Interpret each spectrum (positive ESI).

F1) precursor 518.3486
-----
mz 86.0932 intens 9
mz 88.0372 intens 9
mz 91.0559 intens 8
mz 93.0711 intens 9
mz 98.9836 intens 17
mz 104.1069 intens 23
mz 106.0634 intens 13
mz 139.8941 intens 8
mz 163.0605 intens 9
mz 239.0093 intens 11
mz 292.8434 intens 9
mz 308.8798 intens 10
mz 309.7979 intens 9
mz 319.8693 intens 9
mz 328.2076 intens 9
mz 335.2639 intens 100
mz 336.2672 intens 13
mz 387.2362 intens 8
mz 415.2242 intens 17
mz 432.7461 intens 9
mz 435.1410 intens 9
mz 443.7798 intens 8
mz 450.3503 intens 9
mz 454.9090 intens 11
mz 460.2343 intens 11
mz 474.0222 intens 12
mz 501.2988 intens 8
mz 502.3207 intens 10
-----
Fragments with one fitting formula: 104.1069 C5H14NO+, 93.0711 C7H9+. Formula: undetermined. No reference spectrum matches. Retention 726 s.

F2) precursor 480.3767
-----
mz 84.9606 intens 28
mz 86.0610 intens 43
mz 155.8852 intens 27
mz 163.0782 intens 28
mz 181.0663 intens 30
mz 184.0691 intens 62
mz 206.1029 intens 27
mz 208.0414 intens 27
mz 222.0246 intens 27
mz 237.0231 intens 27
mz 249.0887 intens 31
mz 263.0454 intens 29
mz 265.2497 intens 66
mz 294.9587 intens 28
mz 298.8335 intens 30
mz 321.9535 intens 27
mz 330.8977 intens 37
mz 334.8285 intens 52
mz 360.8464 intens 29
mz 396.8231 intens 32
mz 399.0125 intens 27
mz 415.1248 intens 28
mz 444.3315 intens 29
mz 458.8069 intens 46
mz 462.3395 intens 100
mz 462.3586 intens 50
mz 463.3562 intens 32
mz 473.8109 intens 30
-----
Mass differences fit H2O to 462.3586. Fragments with one fitting formula: 86.0610 C4H8NO+. Formula: undetermined. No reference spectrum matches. Retention 746 s.

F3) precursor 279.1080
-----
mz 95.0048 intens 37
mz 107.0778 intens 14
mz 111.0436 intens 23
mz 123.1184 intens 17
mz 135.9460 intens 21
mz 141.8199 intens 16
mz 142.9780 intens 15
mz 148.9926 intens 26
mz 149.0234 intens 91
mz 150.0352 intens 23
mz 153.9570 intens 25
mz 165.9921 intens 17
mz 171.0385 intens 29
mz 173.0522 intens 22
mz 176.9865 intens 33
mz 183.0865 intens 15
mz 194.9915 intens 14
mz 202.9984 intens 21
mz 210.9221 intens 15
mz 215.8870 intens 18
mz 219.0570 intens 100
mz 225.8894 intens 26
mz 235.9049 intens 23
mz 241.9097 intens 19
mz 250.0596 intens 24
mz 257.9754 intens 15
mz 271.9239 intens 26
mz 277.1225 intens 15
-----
Fragments with one fitting formula: 171.0385 C6H7N2O4+, 123.1184 C9H15+. Formula: undetermined. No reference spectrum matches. Retention 760 s.

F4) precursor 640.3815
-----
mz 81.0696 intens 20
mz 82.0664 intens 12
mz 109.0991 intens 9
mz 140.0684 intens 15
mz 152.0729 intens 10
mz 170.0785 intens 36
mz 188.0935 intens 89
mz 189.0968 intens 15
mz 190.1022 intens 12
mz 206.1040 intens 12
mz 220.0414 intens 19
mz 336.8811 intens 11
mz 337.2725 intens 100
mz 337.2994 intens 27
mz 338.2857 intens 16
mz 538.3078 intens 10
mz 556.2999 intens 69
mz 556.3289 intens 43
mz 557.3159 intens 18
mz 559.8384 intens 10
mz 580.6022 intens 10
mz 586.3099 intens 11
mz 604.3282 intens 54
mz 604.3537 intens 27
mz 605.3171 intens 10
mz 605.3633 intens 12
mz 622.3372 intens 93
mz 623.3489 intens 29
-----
Mass differences fit NH3 to 623.3489, 2 H2O to 604.3537. Fragments with one fitting formula: 82.0664 C5H8N+. Formula: undetermined. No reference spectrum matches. Retention 798 s.

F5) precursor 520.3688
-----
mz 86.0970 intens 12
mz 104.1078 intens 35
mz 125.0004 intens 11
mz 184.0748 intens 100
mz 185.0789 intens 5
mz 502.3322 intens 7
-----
Fragments with one fitting formula: 104.1078 C5H14NO+, 86.0970 C5H12N+. Formula: undetermined. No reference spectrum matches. Retention 815 s.

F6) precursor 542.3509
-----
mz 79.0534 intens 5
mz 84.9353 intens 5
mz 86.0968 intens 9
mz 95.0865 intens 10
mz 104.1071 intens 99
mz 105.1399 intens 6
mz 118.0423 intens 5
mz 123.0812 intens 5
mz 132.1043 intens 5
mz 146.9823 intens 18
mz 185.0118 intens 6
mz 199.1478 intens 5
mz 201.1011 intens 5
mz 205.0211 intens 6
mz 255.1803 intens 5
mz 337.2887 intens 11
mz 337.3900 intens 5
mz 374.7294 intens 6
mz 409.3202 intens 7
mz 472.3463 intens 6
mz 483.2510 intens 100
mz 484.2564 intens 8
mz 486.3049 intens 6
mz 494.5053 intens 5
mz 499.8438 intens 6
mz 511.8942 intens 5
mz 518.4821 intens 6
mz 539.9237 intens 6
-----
Fragments with one fitting formula: 104.1071 C5H14NO+, 95.0865 C7H11+, 86.0968 C5H12N+. Formula: undetermined. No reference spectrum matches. Retention 815 s.

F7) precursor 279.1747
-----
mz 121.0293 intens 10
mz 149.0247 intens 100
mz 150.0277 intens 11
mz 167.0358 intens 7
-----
Candidate ion formulas, none certain: C15H23N2O3+ (67% of fragment height); C13H28O4P+ (62% of fragment height). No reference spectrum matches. Retention 862 s.

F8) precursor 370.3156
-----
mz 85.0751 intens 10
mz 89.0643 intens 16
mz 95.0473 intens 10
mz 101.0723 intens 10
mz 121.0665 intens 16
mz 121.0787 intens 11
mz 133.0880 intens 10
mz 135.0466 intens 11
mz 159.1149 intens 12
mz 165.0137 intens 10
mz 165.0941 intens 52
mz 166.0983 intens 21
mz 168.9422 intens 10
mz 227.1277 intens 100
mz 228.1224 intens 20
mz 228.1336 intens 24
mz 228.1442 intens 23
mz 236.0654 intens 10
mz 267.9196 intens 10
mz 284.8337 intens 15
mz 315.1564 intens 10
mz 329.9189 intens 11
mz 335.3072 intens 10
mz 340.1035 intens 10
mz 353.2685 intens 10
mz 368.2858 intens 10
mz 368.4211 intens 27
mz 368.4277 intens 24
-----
Fragments with one fitting formula: 101.0723 C4H9N2O+, 85.0751 C4H9N2+. Formula: undetermined. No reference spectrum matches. Retention 881 s.

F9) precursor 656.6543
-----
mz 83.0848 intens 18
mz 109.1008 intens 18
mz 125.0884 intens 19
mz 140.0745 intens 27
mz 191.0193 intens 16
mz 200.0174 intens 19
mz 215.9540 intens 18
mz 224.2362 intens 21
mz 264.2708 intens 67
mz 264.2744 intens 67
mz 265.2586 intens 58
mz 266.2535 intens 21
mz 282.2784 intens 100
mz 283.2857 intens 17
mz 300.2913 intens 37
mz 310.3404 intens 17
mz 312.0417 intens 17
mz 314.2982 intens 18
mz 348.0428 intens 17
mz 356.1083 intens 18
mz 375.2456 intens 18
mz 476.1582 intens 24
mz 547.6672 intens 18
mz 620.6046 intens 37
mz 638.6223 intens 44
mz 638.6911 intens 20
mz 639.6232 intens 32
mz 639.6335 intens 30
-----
Mass differences fit NH3 to 639.6232. Fragments with one fitting formula: 83.0848 C6H11+. Formula: undetermined. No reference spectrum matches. Retention 883 s.

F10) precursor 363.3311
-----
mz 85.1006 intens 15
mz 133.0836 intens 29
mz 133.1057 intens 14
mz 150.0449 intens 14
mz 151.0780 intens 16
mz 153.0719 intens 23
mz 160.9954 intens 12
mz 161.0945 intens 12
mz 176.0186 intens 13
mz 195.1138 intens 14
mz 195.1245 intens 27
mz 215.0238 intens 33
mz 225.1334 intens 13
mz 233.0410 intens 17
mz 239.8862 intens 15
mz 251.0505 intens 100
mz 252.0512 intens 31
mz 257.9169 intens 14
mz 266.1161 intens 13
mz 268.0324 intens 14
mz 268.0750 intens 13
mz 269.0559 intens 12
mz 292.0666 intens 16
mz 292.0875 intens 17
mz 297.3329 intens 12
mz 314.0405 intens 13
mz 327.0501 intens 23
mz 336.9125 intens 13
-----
Fragments with one fitting formula: 85.1006 C6H13+. Formula: undetermined. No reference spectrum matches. Retention 896 s.

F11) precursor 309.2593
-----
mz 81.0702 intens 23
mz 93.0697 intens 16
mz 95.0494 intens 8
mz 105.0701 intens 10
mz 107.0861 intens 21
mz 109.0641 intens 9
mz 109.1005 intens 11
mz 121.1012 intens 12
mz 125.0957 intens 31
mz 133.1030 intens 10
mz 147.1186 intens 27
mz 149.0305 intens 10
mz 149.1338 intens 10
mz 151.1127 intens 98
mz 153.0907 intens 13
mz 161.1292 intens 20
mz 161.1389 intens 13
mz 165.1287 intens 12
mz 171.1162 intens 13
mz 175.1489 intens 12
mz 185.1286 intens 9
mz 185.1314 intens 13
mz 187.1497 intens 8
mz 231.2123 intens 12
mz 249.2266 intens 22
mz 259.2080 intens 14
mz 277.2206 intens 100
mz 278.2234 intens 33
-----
Mass differences fit C6H6 to 231.2123. Fragments with one fitting formula: 161.1389 C6H17N4O+, 149.1338 C11H17+. Formula: undetermined. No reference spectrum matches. Retention 902 s.

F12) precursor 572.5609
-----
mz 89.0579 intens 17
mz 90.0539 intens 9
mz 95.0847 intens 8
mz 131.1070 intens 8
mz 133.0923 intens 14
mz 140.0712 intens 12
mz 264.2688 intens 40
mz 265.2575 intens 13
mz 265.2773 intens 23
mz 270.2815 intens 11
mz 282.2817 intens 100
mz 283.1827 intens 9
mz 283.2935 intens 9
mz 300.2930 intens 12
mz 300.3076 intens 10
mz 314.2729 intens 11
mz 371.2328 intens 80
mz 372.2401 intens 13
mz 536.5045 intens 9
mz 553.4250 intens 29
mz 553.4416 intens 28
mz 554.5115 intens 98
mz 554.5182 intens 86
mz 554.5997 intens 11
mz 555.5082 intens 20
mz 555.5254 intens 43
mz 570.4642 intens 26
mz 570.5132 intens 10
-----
Mass differences fit NH3 to 555.5254. Fragments with one fitting formula: 90.0539 C3H8NO2+, 89.0579 C4H9O2+. Formula: undetermined. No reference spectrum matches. Retention 920 s.

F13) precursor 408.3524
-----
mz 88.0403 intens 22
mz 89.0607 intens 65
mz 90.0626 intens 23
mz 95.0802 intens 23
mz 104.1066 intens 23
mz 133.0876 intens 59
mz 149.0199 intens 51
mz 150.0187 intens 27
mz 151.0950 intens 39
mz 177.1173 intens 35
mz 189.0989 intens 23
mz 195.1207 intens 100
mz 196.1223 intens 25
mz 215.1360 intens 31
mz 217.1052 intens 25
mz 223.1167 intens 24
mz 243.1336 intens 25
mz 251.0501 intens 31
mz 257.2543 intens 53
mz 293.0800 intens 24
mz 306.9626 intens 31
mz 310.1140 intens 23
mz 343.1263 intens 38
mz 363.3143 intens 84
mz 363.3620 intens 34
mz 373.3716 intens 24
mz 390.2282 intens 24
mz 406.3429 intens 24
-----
Fragments with one fitting formula: 104.1066 C5H14NO+, 89.0607 C4H9O2+, 88.0403 C3H6NO2+. Formula: undetermined. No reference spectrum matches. Retention 922 s.

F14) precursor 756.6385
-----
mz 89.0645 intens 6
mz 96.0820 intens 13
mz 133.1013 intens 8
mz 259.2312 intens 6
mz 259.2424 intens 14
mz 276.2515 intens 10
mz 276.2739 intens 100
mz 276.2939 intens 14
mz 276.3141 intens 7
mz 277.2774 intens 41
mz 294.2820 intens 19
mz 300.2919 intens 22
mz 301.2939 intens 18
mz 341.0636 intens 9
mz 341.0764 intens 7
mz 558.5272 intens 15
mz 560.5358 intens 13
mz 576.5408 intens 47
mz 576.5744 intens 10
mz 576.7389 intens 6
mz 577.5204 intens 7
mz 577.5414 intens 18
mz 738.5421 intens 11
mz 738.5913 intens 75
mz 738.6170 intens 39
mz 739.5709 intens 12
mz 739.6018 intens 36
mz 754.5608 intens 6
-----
Mass differences fit NH3 to 739.6018, H2O to 738.6170. Fragments with one fitting formula: 96.0820 C6H10N+. Formula: undetermined. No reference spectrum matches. Retention 942 s.

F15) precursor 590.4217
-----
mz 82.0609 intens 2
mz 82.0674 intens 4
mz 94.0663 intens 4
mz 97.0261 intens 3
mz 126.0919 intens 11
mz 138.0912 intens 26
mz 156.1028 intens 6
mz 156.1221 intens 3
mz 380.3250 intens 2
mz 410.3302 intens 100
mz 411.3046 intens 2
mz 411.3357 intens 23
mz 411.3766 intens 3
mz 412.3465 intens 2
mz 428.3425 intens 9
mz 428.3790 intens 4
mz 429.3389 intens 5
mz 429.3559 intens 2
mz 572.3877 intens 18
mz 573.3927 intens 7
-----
Candidate ion formulas, none certain: C33H56N3O6+ (91% of fragment height). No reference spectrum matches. Retention 949 s.

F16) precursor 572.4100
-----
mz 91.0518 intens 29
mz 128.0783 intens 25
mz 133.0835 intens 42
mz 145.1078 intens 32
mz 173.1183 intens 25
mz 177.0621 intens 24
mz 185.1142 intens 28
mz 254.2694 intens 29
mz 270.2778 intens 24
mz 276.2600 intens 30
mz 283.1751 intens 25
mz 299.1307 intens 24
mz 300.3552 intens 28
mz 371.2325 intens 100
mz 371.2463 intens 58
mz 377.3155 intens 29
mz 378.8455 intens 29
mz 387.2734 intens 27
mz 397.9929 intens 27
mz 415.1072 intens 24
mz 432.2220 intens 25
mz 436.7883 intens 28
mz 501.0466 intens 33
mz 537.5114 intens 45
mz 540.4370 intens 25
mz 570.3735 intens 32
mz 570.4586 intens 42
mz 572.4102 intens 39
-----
Formula: undetermined. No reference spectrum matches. Retention 951 s.

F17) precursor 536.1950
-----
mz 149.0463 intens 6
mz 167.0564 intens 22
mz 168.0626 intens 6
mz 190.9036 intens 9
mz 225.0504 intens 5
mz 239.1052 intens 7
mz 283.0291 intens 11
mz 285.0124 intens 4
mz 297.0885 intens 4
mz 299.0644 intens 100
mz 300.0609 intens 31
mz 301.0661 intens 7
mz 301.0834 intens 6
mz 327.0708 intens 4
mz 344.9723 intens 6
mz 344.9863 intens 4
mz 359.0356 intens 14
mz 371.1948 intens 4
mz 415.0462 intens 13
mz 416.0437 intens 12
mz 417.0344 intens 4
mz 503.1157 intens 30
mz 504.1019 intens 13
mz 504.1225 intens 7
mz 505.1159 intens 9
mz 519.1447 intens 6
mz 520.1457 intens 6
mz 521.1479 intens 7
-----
Reads as siloxane background ion. Retention 957 s.

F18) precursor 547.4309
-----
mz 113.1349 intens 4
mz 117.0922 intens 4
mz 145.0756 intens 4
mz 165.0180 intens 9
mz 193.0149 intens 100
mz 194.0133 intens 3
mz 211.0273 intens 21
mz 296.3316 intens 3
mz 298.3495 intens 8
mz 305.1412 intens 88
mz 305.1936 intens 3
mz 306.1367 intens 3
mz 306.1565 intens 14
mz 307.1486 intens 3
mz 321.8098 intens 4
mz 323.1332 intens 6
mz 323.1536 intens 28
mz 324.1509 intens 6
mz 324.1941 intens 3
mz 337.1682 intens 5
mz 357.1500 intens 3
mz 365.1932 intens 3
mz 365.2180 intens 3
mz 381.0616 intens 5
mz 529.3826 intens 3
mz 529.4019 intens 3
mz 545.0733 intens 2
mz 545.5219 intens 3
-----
Candidate ion formulas, none certain: C36H55N2O2+ (56% of fragment height). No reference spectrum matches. Retention 961 s.

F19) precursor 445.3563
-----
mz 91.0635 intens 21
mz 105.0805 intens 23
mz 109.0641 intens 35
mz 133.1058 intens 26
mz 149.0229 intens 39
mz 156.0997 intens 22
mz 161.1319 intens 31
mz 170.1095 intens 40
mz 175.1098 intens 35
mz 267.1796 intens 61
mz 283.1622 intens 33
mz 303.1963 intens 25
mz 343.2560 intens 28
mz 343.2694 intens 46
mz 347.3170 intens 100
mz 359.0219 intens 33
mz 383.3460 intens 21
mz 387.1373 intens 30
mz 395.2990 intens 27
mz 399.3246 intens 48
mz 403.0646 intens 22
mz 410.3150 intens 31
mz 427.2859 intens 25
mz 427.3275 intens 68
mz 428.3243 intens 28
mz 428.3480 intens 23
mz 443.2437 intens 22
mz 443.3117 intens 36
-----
Mass differences fit NH3 to 428.3243, H2O + NH3 to 410.3150. Formula: undetermined. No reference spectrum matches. Retention 962 s.
